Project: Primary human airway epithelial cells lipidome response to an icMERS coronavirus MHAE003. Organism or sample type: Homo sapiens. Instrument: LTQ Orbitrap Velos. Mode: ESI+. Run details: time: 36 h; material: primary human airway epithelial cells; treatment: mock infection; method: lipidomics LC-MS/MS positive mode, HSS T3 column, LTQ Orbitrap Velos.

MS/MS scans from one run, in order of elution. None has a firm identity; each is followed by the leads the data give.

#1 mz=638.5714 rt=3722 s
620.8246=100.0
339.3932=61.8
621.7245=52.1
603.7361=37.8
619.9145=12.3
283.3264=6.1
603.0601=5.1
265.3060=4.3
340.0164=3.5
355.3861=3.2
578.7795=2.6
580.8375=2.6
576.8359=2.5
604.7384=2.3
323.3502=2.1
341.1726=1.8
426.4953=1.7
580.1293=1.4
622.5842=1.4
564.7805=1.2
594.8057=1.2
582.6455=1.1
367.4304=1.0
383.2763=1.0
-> Ion formula C39H76NO5+; adduct and structure open. A better scan would help confirm this. Much of the strong signal is not assigned to this ion.

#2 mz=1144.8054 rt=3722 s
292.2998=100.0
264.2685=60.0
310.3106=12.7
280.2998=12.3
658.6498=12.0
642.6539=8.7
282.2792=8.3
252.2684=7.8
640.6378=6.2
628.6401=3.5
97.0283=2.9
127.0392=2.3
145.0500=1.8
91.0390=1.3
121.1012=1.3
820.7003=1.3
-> Tentative composition C62H114NO17+.
Assigned peaks: m/z 658.6498 C44H84NO2+ | m/z 642.6539 C44H84NO+ | m/z 640.6378 C44H82NO+ | m/z 310.3106 C20H40NO+ | m/z 292.2998 C20H38N+ | m/z 282.2792 C18H36NO+ | m/z 280.2998 C19H38N+ | m/z 264.2685 C18H34N+ | m/z 252.2684 C17H34N+

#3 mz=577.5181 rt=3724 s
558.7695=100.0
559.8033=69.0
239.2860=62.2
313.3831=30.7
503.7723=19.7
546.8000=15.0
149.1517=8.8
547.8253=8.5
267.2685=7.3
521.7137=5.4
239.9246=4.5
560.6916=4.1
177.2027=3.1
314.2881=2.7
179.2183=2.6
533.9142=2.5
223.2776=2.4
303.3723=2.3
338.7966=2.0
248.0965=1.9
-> Ion formula C37H69O4+; adduct and structure open. A better scan would help confirm this.

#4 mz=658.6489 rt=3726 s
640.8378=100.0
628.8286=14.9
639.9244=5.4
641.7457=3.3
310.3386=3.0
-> Ion formula C44H84NO2+; adduct and structure open. A better scan would help confirm this. Much of the strong signal is not assigned to this ion.

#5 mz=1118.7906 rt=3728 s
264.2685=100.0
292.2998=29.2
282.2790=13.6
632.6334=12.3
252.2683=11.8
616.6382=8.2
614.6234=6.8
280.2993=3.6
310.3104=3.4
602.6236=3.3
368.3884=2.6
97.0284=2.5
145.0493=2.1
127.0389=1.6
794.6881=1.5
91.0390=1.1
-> [M+H-H2O]+ of C60H113NO18; a weak lead is CCCCCCCCCCCCCC=CC(O)C(COC1OC(CO)C(OC2OC(CO)C(OC3OC(CO)C(O)C(O)C3O)C(O)C2O)C(O)C1O)NC(=O)CCCCCCCCCCCCCCCCCCCCCCC or something close to it.
Assigned peaks: m/z 632.6334 C42H82NO2+ | m/z 616.6382 C42H82NO+ | m/z 292.2998 C20H38N+ | m/z 282.2790 C18H36NO+ | m/z 264.2685 C18H34N+ | m/z 252.2683 C17H34N+
Candidates for C60H113NO18 [M+H-H2O]+, with the chance of each: CCCCCCCCCCCCCC=CC(O)C(COC1OC(CO)C(OC2OC(CO)C(OC3OC(CO)C(O)C(O)C3O)C(O)C2O)C(O)C1O)NC(=O)CCCCCCCCCCCCCCCCCCCCCCC: 25% | CCCCCCCCCCCCCC=CC(O)C(COC1OC(CO)C(O)C(OC2OC(CO)C(O)C(O)C2O)C1OC1OC(CO)C(O)C(O)C1O)NC(=O)CCCCCCCCCCCCCCCCCCCCCCC: 7% | CCCCCCCCCCCCCC=CC(O)C(COC1OC(COC2OC(CO)C(OC3OC(CO)C(O)C(O)C3O)C(O)C2O)C(O)C(O)C1O)NC(=O)CCCCCCCCCCCCCCCCCCCCCCC: 6% | iGb3Cer d18:1/24:0, CCCCCCCCCCCCCC=CC(O)C(COC1OC(CO)C(OC2OC(CO)C(O)C(OC3OC(CO)C(O)C(O)C3O)C2O)C(O)C1O)NC(=O)CCCCCCCCCCCCCCCCCCCCCCC: 6% | other: 56%

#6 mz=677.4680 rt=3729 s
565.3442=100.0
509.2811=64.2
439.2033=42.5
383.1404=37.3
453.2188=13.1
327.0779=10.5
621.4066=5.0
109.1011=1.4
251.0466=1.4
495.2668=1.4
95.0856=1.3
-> Tentative composition C43H66O4P+.
Assigned peaks: m/z 621.4066 C39H58O4P+ (loss of C4H8) | m/z 565.3442 C35H50O4P+ (loss of C8H16) | m/z 509.2811 C31H42O4P+ (loss of C12H24) | m/z 453.2188 C27H34O4P+ | m/z 439.2033 C26H32O4P+ | m/z 383.1404 C22H24O4P+ | m/z 327.0779 C18H16O4P+

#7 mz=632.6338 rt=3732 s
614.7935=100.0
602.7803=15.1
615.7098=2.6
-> Reads as inorganic or metal-containing ion.

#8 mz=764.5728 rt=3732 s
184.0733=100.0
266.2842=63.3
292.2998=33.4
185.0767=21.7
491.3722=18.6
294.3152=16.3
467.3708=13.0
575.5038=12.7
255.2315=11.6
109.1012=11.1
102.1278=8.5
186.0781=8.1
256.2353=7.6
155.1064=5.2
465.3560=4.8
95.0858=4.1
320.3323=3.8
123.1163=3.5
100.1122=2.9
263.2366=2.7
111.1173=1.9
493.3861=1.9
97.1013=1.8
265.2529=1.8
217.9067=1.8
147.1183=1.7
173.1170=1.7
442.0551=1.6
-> By mass alone: 109.1012 C8H13+, 102.1278 C6H16N+.

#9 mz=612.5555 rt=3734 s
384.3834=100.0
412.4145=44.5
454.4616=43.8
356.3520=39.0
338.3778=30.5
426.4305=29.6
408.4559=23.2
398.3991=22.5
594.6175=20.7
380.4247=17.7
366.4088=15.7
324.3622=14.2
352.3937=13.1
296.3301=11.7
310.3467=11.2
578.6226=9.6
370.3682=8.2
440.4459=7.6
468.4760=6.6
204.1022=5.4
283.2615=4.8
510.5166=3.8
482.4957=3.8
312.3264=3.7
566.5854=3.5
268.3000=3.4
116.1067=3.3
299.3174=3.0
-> Tentative composition C37H74NO5+.
Assigned peaks: m/z 468.4760 C30H62NO2+ (loss of C7H12O3) | m/z 454.4616 C29H60NO2+ (loss of C8H14O3) | m/z 440.4459 C28H58NO2+ (loss of C9H16O3) | m/z 426.4305 C27H56NO2+ (loss of C10H18O3) | m/z 412.4145 C26H54NO2+ | m/z 408.4559 C28H58N+ | m/z 398.3991 C25H52NO2+ | m/z 384.3834 C24H50NO2+ | m/z 380.4247 C26H54N+ | m/z 370.3682 C23H48NO2+ | m/z 366.4088 C25H52N+ | m/z 356.3520 C22H46NO2+ | m/z 352.3937 C24H50N+ | m/z 338.3778 C23H48N+ | m/z 324.3622 C22H46N+ | m/z 310.3467 C21H44N+ | m/z 296.3301 C20H42N+ | m/z 283.2615 C18H35O2+

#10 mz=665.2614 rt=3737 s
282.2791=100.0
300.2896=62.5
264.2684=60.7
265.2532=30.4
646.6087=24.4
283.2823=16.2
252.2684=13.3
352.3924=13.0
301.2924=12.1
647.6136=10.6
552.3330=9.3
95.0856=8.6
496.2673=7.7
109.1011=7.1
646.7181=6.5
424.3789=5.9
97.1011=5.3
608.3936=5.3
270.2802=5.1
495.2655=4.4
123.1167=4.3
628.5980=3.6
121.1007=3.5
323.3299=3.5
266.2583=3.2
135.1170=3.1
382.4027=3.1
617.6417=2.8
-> By mass alone: 109.1011 C8H13+, 97.1011 C7H13+, 95.0856 C7H11+.

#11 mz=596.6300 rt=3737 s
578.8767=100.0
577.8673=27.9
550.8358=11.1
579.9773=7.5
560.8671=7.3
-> Reads as inorganic or metal-containing ion.

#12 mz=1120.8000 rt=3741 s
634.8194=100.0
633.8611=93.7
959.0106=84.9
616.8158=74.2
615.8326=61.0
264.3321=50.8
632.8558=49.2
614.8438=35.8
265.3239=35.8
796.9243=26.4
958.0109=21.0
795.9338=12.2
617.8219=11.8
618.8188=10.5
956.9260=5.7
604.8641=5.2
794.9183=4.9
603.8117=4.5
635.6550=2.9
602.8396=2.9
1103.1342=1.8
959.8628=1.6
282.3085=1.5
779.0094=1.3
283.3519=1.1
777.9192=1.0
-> Tentative composition C60H112NO17+. What was isolated is the M+2 isotope of that ion.

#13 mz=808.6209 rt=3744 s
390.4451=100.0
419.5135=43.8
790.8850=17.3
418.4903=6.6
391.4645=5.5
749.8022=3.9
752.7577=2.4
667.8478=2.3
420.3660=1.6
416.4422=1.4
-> Tentative composition C47H87NO7P+. A better scan would help confirm this. Much of the strong signal is not assigned to this ion.

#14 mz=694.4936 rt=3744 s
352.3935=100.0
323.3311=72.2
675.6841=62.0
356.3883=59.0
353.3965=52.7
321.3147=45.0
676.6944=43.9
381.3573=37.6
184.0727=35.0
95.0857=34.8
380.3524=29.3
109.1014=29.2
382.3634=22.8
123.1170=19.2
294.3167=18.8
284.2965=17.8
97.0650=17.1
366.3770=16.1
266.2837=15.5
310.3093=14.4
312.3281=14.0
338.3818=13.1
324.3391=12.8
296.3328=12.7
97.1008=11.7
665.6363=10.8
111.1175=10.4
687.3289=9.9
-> By mass alone: 123.1170 C9H15+, 111.1175 C8H15+, 109.1014 C8H13+, 97.1008 C7H13+, 97.0650 C6H9O+, 95.0857 C7H11+.

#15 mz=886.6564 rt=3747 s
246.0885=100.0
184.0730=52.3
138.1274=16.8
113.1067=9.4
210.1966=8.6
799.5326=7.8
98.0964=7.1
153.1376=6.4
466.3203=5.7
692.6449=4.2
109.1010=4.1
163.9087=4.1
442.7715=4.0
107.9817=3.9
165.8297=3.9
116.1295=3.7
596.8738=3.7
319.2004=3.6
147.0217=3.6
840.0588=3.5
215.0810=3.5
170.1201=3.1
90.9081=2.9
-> By mass alone: 138.1274 C9H16N+, 113.1067 C6H13N2+, 98.0964 C6H12N+.
